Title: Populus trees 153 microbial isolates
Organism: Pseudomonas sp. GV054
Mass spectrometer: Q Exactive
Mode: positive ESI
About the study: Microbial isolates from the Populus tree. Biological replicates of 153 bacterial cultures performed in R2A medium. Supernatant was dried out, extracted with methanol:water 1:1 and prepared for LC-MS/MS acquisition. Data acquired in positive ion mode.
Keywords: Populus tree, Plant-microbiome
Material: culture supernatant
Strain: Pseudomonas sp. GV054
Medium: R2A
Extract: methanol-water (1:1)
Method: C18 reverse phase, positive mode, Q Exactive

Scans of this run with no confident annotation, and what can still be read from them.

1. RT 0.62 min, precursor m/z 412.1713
120.0806 (37)
136.0757 (82) (C8H10NO+)
140.0706 (136) (C7H10NO2+)
159.0765 (38)
165.0545 (43) (C9H9O3+)
168.0655 (155) (C8H10NO3+)
170.0448 (78) (C7H8NO4+)
182.0812 (137) (C9H12NO3+)
185.0921 (134) (C8H13N2O3+)
203.1025 (1000) (C8H15N2O4+)
204.1064 (55)
231.0976 (551) (C9H15N2O5+)
232.1010 (43)
293.1132 (110) (C14H17N2O5+)
-> Tentatively Thr-Glu-Tyr, CC(O)C(N)C(=O)NC(CCC(=O)O)C(=O)NC(Cc1ccc(O)cc1)C(=O)O or a related isomer (C18H25N3O8, [M+H]+). Estimated probability 0.52.
Candidates for C18H25N3O8 [M+H]+, with the chance of each: 25% Thr-Glu-Tyr, CC(O)C(N)C(=O)NC(CCC(=O)O)C(=O)NC(Cc1ccc(O)cc1)C(=O)O; 75% other

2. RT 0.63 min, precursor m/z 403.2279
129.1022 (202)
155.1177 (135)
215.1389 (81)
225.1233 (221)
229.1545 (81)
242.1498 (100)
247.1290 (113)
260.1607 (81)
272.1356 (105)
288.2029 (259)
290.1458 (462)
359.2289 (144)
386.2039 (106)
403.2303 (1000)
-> By mass alone: 155.1177 C8H15N2O+, 129.1022 C6H13N2O+.

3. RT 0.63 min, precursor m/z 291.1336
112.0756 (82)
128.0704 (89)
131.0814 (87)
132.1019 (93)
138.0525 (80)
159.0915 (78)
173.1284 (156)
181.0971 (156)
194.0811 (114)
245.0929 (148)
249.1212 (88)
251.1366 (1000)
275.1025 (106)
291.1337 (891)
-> Ion formula C15H19N2O4+; adduct and structure open. A better scan would help confirm this.

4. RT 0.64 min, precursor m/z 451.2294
112.0868 (29) (C5H10N3+)
140.0818 (28) (C6H10N3O+)
157.1084 (81) (C6H13N4O+)
227.1026 (33) (C10H15N2O4+)
241.1294 (91) (C10H17N4O3+)
269.1245 (40) (C11H17N4O4+)
277.1183 (23) (C14H17N2O4+)
286.1509 (94) (C11H20N5O4+)
287.1351 (78) (C11H19N4O5+)
304.1614 (234) (C11H22N5O5+)
305.1646 (23)
434.2031 (159) (C20H28N5O6+ (loss of NH3))
435.2063 (28)
451.2297 (1000) (C20H31N6O6+ precursor)
-> Tentatively Arg-Glu-Phe, NC(N)=NCCCC(N)C(=O)NC(CCC(=O)O)C(=O)NC(Cc1ccccc1)C(=O)O or a related isomer (C20H30N6O6, [M+H]+). Estimated probability 0.52.
Candidates for C20H30N6O6 [M+H]+, with the chance of each: 22% Arg-Glu-Phe, NC(N)=NCCCC(N)C(=O)NC(CCC(=O)O)C(=O)NC(Cc1ccccc1)C(=O)O; 78% other

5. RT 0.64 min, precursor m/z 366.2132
110.0713 (244) (C5H8N3+)
156.0768 (93) (C6H10N3O2+)
166.0611 (338) (C7H8N3O2+)
207.1240 (120) (C10H15N4O+)
221.1034 (120) (C10H13N4O2+)
235.1190 (1000) (C11H15N4O2+)
236.1227 (75)
249.0980 (252) (C11H13N4O3+)
251.1504 (130) (C12H19N4O2+)
253.1296 (83) (C11H17N4O3+)
267.0955 (123) (C10H13N5O4+•)
269.1609 (565) (C12H21N4O3+ (loss of C5H7NO))
279.1459 (124) (C13H19N4O3+ (loss of C4H9NO))
366.2134 (186) (C17H28N5O4+ precursor)
-> Tentatively CCC(C)C(NC(=O)C(Cc1cnc[nH]1)NC(=O)C1CCCN1)C(=O)O or a related isomer (C17H27N5O4, [M+H]+). Estimated probability 0.51.
Candidates for C17H27N5O4 [M+H]+, with the chance of each: 11% CC(C)CC(NC(=O)C(Cc1cnc[nH]1)NC(=O)C1CCCN1)C(=O)O; 6% CCC(C)C(NC(=O)C(Cc1cnc[nH]1)NC(=O)C1CCCN1)C(=O)O; 83% other

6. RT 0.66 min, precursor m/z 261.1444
102.0549 (36)
129.0658 (60) (C5H9N2O2+)
132.1019 (538) (C6H14NO2+)
133.1051 (21)
141.0658 (51) (C6H9N2O2+)
197.1283 (1000) (C10H17N2O2+ (loss of CH2O2 + H2O))
198.1318 (66)
225.1233 (89) (C11H17N2O3+ (loss of 2 H2O))
243.1339 (635) (C11H19N2O4+ (loss of H2O))
244.1375 (48)
-> Tentatively Glu-Leu, CC(C)CC(NC(=O)C(N)CCC(=O)O)C(=O)O or a related isomer (C11H20N2O5, [M+H]+). Class: Carboxylic acids and derivatives. Estimated probability 0.50.
Candidates for C11H20N2O5 [M+H]+, with the chance of each: 34% Glu-Leu, CC(C)CC(NC(=O)C(N)CCC(=O)O)C(=O)O; 5% glutamylisoleucine, CCC(C)C(NC(=O)C(N)CCC(=O)O)C(=O)O; 61% other

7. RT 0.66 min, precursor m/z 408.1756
129.1022 (92) (C6H13N2O+)
136.0757 (160) (C8H10NO+)
148.0604 (48) (C5H10NO4+)
156.0770 (33)
197.1285 (32)
199.1078 (39)
213.1232 (30)
227.1027 (42) (C10H15N2O4+)
233.1285 (168) (C13H17N2O2+)
245.1132 (1000) (C10H17N2O5+)
246.1167 (69)
261.1235 (100) (C14H17N2O3+)
310.1762 (30)
408.1765 (86) (C19H26N3O7+ precursor)
-> Tentatively Tyr-Pro-Glu, NC(Cc1ccc(O)cc1)C(=O)N1CCCC1C(=O)NC(CCC(=O)O)C(=O)O or a related isomer (C19H25N3O7, [M+H]+). Estimated probability 0.52.
Candidates for C19H25N3O7 [M+H]+, with the chance of each: 34% Tyr-Pro-Glu, NC(Cc1ccc(O)cc1)C(=O)N1CCCC1C(=O)NC(CCC(=O)O)C(=O)O; 66% other

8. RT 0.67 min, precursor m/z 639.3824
129.1021 (380) (C6H13N2O+)
183.1488 (180) (C10H19N2O+)
195.0762 (70) (C9H11N2O3+)
211.1441 (252) (C11H19N2O2+)
218.1501 (246) (C9H20N3O3+)
226.1551 (535) (C11H20N3O2+)
315.2027 (720) (C14H27N4O4+)
325.1871 (641)
340.1982 (57)
412.2173 (53)
429.2460 (225) (C18H33N6O6+)
550.3351 (54) (C26H44N7O6+ (loss of C3H7NO2))
622.3549 (93) (C29H48N7O8+ (loss of NH3))
639.3826 (1000) (C29H51N8O8+ precursor)
-> C29H51N8O8+; most likely C29H50N8O8 as [M+H]+. No structure assigned. Estimated probability 0.82.
Candidates for C29H50N8O8 [M+H]+, with the chance of each: 10% CCC(C)C(NC(=O)C1CCCN1)C(=O)NC(CC(N)=O)C(=O)N1CCCC1C(=O)NC(CCCCNC)C(=O)NCC(=O)O (in silico); 5% CC(C)CC(NC(=O)C1CCCN1C(=O)C(CC(N)=O)NC(=O)C1CCCN1C(=O)C(N)CCCCN)C(=O)NC(C)C(=O)O; 85% other

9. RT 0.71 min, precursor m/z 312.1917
116.0706 (248) (C5H10NO2+)
169.1336 (1000) (C9H17N2O+)
170.1368 (56)
197.1284 (611) (C10H17N2O2+)
198.1318 (41)
215.1391 (47) (C10H19N2O3+ (loss of C5H7NO))
312.1916 (25) (C15H26N3O4+ precursor)
-> Tentatively Pro-Val-Pro, CC(C)C(NC(=O)C1CCCN1)C(=O)N1CCCC1C(=O)O or a related isomer (C15H25N3O4, [M+H]+). Class: Carboxylic acids and derivatives. Estimated probability 0.52.
Candidates for C15H25N3O4 [M+H]+, with the chance of each: 42% Pro-Val-Pro, CC(C)C(NC(=O)C1CCCN1)C(=O)N1CCCC1C(=O)O; 11% Val-pro-pro, CC(C)C(N)C(=O)N1CCCC1C(=O)N1CCCC1C(=O)O; 47% other

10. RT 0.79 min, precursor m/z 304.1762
111.1168 (44) (C8H15+)
159.1129 (131) (C7H15N2O2+)
187.1077 (34)
208.0968 (14)
216.1496 (16)
217.1336 (46) (C13H17N2O+ (loss of C2H5N3O))
244.1445 (52) (C14H18N3O+ (loss of CH4N2O))
245.1285 (538) (C14H17N2O2+ (loss of CH5N3))
246.1318 (41)
262.1549 (11)
287.1502 (175) (C15H19N4O2+ (loss of NH3))
288.1538 (18)
304.1768 (1000) (C15H22N5O2+ precursor)
-> Tentatively N=C(N)NCCCC1NC(=O)C(Cc2ccccc2)NC1=O or a related isomer (C15H21N5O2, [M+H]+). Class: Carboxylic acids and derivatives. Estimated probability 0.63.
Candidates for C15H21N5O2 [M+H]+, with the chance of each: 63% N=C(N)NCCCC1NC(=O)C(Cc2ccccc2)NC1=O; 37% other

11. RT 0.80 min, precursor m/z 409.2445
129.1022 (1000) (C6H13N2O+)
130.1055 (42)
136.0757 (112) (C8H10NO+)
199.1077 (61) (C9H15N2O3+)
227.1026 (53) (C10H15N2O4+)
233.1286 (29)
245.1132 (178) (C10H17N2O5+)
246.1169 (71)
246.1813 (135) (C11H24N3O3+)
247.1440 (73) (C14H19N2O2+)
275.1390 (59) (C15H19N2O3+)
292.1656 (204) (C15H22N3O3+)
310.1761 (89) (C15H24N3O4+ (loss of C5H9NO))
409.2444 (71) (C20H33N4O5+ precursor)
-> Tentatively Tyr-Lys-Val, CC(C)C(NC(=O)C(CCCCN)NC(=O)C(N)Cc1ccc(O)cc1)C(=O)O or a related isomer (C20H32N4O5, [M+H]+). Estimated probability 0.53.
Candidates for C20H32N4O5 [M+H]+, with the chance of each: 53% Tyr-Lys-Val, CC(C)C(NC(=O)C(CCCCN)NC(=O)C(N)Cc1ccc(O)cc1)C(=O)O; 47% other

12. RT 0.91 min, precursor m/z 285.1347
110.0713 (144) (C5H8N3+)
116.0705 (24) (C5H10NO2+)
120.0807 (33) (C8H10N+)
127.0866 (72) (C6H11N2O+)
155.0815 (60) (C7H11N2O2+)
166.0611 (97) (C7H8N3O2+)
212.1182 (117) (C13H14N3+ (loss of C2H3NO2))
229.1550 (20)
240.1132 (23) (C14H14N3O+ (loss of CH3NO))
245.0897 (17)
257.1396 (160) (C14H17N4O+ (loss of CO))
267.1144 (16)
268.1080 (80) (C15H14N3O2+ (loss of NH3))
285.1347 (1000) (C15H17N4O2+ precursor)
-> Tentatively CYCLO(-HIS-PHE), O=C1NC(Cc2cnc[nH]2)C(=O)NC1Cc1ccccc1 or a related isomer (C15H16N4O2, [M+H]+). Class: Carboxylic acids and derivatives. Estimated probability 0.63.
Candidates, with the chance of each: 63% CYCLO(-HIS-PHE), O=C1NC(Cc2cnc[nH]2)C(=O)NC1Cc1ccccc1 as [M+H]+; 7% Phe-his, NC(Cc1ccccc1)C(=O)NC(Cc1cnc[nH]1)C(=O)O as [M+H-H2O]+; 30% other

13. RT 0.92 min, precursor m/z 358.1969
129.1022 (62) (C6H13N2O+)
148.0603 (37)
183.1492 (148) (C10H19N2O+)
211.1440 (114) (C11H19N2O2+)
245.1132 (1000) (C10H17N2O5+)
246.1168 (77)
358.1967 (103) (C16H28N3O6+ precursor)
-> Tentatively Ile-Pro-Glu, CCC(C)C(N)C(=O)N1CCCC1C(=O)NC(CCC(=O)O)C(=O)O or a related isomer (C16H27N3O6, [M+H]+). Estimated probability 0.52.
Candidates for C16H27N3O6 [M+H]+, with the chance of each: 16% Ile-Pro-Glu, CCC(C)C(N)C(=O)N1CCCC1C(=O)NC(CCC(=O)O)C(=O)O; 10% Leu-Pro-Glu, CC(C)CC(N)C(=O)N1CCCC1C(=O)NC(CCC(=O)O)C(=O)O; 74% other

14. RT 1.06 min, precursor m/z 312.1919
116.0706 (272) (C5H10NO2+)
134.0598 (22)
152.0706 (58) (C8H10NO2+)
169.1335 (1000) (C9H17N2O+)
170.1368 (51)
197.1284 (624) (C10H17N2O2+)
198.1318 (45)
213.1233 (120) (C10H17N2O3+ (loss of C5H9NO))
215.1392 (47) (C10H19N2O3+ (loss of C5H7NO))
249.1232 (70) (C13H17N2O3+ (loss of C2H9NO))
312.1913 (32) (C15H26N3O4+ precursor)
-> Tentatively Pro-Val-Pro, CC(C)C(NC(=O)C1CCCN1)C(=O)N1CCCC1C(=O)O or a related isomer (C15H25N3O4, [M+H]+). Class: Carboxylic acids and derivatives. Estimated probability 0.52.
Candidates for C15H25N3O4 [M+H]+, with the chance of each: 42% Pro-Val-Pro, CC(C)C(NC(=O)C1CCCN1)C(=O)N1CCCC1C(=O)O; 11% Val-pro-pro, CC(C)C(N)C(=O)N1CCCC1C(=O)N1CCCC1C(=O)O; 47% other

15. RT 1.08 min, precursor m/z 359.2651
129.1022 (1000) (C6H13N2O+)
130.1054 (22)
147.1129 (34)
183.1492 (43) (C10H19N2O+)
185.0923 (36)
197.1648 (23)
211.1443 (20)
228.1709 (79) (C11H22N3O2+)
242.1864 (108) (C12H24N3O2+)
245.1135 (70)
246.1172 (30)
246.1813 (145) (C11H24N3O3+)
260.1969 (92) (C12H26N3O3+ (loss of C5H9NO))
359.2653 (116) (C17H35N4O4+ precursor)
-> Tentatively Ile-Lys-Val, CCC(C)C(N)C(=O)NC(CCCCN)C(=O)NC(C(=O)O)C(C)C or a related isomer (C17H34N4O4, [M+H]+). Class: Polypeptides. Estimated probability 0.51.
